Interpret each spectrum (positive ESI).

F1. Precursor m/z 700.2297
strong (>30%): 355.0659 371.1003 429.0876 445.1176 700.2293
medium (5-30%): 223.0621 266.9977 281.0486 297.0783 341.0154
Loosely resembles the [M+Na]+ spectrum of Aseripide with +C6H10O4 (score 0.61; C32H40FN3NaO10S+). Observed at 6.9 min.

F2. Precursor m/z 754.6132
strong (>30%): 574.5526 [C38H72NO2+] 736.6049 [C44H82NO7+ (loss of H2O)] 754.6135 [C44H84NO8+ (precursor)]
medium (5-30%): 262.2516 [C18H32N+] 556.5388 592.5618 [C38H74NO3+]
weak (<5%): 264.2663 [C18H34N+]
Tentatively the lipid HexCer 38:2;O2 (C44H83NO8, [M+H]+). Observed at 6.9 min.

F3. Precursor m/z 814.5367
strong (>30%): 184.0731 814.5282 [C45H78NNaO8P+ (precursor)]
medium (5-30%): 185.0754 629.5425 673.5092 673.5349 771.4960 [C43H73NaO8P+ (loss of C2H5N)]
weak (<5%): 186.0770 756.5832 779.6111
Ion formula probably C45H78NNaO8P+. Likely class: Glycerophospholipids. A better scan would help confirm this. Observed at 6.9 min.

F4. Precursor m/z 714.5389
strong (>30%): 339.2892 [C21H39O3+] 714.5402 [C40H77NO7P+ (precursor)]
medium (5-30%): 325.2736 [C20H37O3+] 376.2604 390.2751 [C20H41NO4P+] 573.5215 [C38H69O3+]
weak (<5%): 462.2962 [C23H45NO6P+] 696.5300
Ion formula probably C40H77NO7P+. Observed at 7.0 min.

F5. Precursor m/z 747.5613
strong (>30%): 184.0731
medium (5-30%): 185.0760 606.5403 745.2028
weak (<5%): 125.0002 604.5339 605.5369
Formula candidates: C40H80N2O8P+ (score 0.18, explains 85%). Observed at 7.0 min.

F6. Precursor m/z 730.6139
strong (>30%): 550.5529 [C36H72NO2+] 568.5631 [C36H74NO3+] 730.6140 [C42H84NO8+ (precursor)]
medium (5-30%): 284.2940 [C18H38NO+]
weak (<5%): 532.5419
Likely the lipid HexCer 36:0;O2 (C42H83NO8, [M+H]+). Observed at 7.1 min.

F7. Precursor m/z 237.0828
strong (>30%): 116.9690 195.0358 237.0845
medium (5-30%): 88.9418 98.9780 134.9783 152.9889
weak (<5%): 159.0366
Reads as calcium adduct ion (CaC8H21O3S+). Observed at 7.1 min.

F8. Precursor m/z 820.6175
strong (>30%): 762.5936 820.6179 [C48H87NO7P+ (precursor)]
medium (5-30%): 184.0731 [C5H15NO4P+]
Likely the lipid PC O-40:6 (C48H86NO7P, [M+H]+). Observed at 7.1 min.

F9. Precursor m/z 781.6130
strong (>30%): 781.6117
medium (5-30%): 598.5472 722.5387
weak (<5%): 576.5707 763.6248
Ion formula probably C43H87N2NaO6P+. A better scan would help confirm this. Observed at 7.1 min.

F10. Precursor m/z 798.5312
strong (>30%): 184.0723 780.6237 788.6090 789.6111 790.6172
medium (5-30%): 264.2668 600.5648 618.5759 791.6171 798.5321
The ion is C45H78NNaO7P+. Another ion of the same compound would help confirm this. Much of the strong signal is not assigned to this ion. Observed at 7.2 min.

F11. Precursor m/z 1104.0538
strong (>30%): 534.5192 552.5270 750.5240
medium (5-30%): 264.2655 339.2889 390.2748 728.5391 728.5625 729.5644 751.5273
Ion formula probably C70H139N2O6+. A better scan would help confirm this. Much of the strong signal is not assigned to this ion. Observed at 7.3 min.

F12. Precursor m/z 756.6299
strong (>30%): 576.5671 [C38H74NO2+] 738.6169
medium (5-30%): 252.2688 [C17H34N+] 264.2684 [C18H34N+] 282.2794 [C18H36NO+] 546.5577 [C37H72NO+] 558.5577 [C38H72NO+] 560.5731 [C38H74NO+] 594.5776 [C38H76NO3+] 756.6271 [C44H86NO8+ (precursor)]
The ion is C44H86NO8+. Likely class: Sphingolipids. Observed at 7.4 min.

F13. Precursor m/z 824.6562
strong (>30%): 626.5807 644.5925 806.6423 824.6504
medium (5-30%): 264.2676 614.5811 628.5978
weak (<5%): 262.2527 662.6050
The ion is C48H90NO9+. Observed at 7.4 min.

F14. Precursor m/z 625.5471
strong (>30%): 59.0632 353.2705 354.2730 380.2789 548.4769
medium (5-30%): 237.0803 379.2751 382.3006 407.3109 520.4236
The ion is C37H73N2O5+. Another ion of the same compound would help confirm this. Observed at 7.6 min.

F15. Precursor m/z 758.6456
strong (>30%): 578.5827 [C38H76NO2+] 596.5931 [C38H78NO3+] 758.6437 [C44H88NO8+ (precursor)]
medium (5-30%): 589.5496
weak (<5%): 284.2943 [C18H38NO+] 312.3242
Likely the lipid HexCer 38:0;O2 (C44H87NO8, [M+H]+). Observed at 7.6 min.

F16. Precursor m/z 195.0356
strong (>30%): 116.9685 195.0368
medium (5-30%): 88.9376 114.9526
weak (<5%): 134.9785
Reads as inorganic or metal-containing ion. Observed at 7.6 min.

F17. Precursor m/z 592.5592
strong (>30%): 262.2513 [C18H32N+] 574.5509 [C38H72NO2+ (loss of H2O)]
medium (5-30%): 280.2615 [C18H34NO+] 556.5432 [C38H70NO+ (loss of 2 H2O)] 592.5607 [C38H74NO3+ (precursor)]
Tentatively the lipid Cer 38:2;O2 (C38H73NO3, [M+H]+). Observed at 7.6 min.

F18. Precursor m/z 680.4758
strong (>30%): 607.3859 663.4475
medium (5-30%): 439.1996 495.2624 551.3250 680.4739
The ion is C42H67NO4P+. Observed at 7.7 min.

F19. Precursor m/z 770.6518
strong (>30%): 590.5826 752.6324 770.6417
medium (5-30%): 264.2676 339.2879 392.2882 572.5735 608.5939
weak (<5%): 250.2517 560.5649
The ion is C45H88NO8+. Observed at 7.7 min.

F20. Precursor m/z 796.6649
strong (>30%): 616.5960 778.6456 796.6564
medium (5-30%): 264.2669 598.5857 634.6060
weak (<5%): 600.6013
The ion is C47H90NO8+. Observed at 7.7 min.

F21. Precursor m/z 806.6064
strong (>30%): 386.2777 387.2758 389.3028 [C25H41O3+] 390.2771 392.2921 415.3167 417.3326 [C27H45O3+] 418.3086 665.5739
medium (5-30%): 627.6009
Ion formula probably C47H85NO7P+. A better scan would help confirm this. Observed at 7.7 min.

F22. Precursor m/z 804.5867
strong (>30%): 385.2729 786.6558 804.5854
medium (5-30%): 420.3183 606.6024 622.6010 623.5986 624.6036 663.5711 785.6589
The ion is C47H83NO7P+. Observed at 7.8 min.

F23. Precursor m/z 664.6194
strong (>30%): 646.6085 [C42H80NO3+ (loss of H2O)]
medium (5-30%): 219.1037 252.2694 [C17H34N+] 264.2676 [C18H34N+] 282.2852 496.2650 608.3862 628.5903 664.6160 [C42H82NO4+ (precursor)]
weak (<5%): 529.4484
Ion formula probably C42H82NO4+. Another ion of the same compound would help confirm this. Observed at 7.8 min.

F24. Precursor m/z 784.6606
strong (>30%): 604.5974 [C40H78NO2+] 766.6471
medium (5-30%): 264.2679 [C18H34N+] 586.5876 [C40H76NO+] 622.6073 784.6566 [C46H90NO8+ (precursor)]
weak (<5%): 252.2674 282.2786 [C18H36NO+] 574.5881 588.6034
The ion is C46H90NO8+. Likely class: Sphingolipids. Observed at 7.9 min.

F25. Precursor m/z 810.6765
strong (>30%): 630.6121 792.6614
medium (5-30%): 264.2676 [C18H34N+] 612.6026 614.6172 648.6238 [C42H82NO3+] 810.6722 [C48H92NO8+ (precursor)]
weak (<5%): 252.2681 282.2784 [C18H36NO+] 600.6019
The ion is C48H92NO8+. Likely class: Sphingolipids. Observed at 7.9 min.

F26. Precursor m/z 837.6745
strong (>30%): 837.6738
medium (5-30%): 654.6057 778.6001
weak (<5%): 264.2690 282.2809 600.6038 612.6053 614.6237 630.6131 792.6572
Ion formula probably C47H95N2NaO6P+. Observed at 7.9 min.

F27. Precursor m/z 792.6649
strong (>30%): 792.6636 [C48H90NO7+ (precursor)]
medium (5-30%): 264.2680 [C18H34N+] 612.6033
weak (<5%): 252.2669 [C17H34N+] 282.2775 [C18H36NO+] 600.6047 [C41H78NO+] 614.6191 [C42H80NO+] 630.6133 [C42H80NO2+] 790.1185
Tentatively the lipid HexCer 42:2;O2 (C48H91NO8, [M+H-H2O]+). Observed at 8.0 min.

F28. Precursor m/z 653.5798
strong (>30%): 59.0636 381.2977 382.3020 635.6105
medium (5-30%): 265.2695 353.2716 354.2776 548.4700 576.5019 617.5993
The ion is C39H77N2O5+. Another ion of the same compound would help confirm this. Observed at 8.0 min.

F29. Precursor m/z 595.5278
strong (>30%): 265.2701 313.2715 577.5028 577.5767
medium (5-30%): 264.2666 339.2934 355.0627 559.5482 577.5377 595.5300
Ion formula probably C37H71O5+. Much of the strong signal is not assigned to this ion. Observed at 8.1 min.

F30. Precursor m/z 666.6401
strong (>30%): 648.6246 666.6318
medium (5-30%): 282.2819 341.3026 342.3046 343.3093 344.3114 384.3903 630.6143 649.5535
Formula candidates: C42H84NO4+ (score 0.26, explains 53%). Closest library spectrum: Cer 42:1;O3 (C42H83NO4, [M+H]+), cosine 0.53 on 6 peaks; too weak to name it. Observed at 8.1 min.

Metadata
Sample metadata: run type: pooled QC; method: positive ion mode
Title: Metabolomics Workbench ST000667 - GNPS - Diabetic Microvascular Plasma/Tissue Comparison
